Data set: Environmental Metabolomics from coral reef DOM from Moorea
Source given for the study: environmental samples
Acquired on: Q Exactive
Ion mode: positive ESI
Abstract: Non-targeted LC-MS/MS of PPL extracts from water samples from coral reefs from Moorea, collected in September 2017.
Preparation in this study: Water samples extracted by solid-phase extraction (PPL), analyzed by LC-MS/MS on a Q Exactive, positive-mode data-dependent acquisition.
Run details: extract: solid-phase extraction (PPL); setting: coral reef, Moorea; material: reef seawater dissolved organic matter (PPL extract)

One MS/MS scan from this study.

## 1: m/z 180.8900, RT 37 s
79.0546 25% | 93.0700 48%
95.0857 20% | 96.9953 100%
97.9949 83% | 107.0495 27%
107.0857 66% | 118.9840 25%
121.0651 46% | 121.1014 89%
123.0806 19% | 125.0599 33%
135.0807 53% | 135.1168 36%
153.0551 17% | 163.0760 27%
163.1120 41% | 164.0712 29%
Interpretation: No confident match or formula.
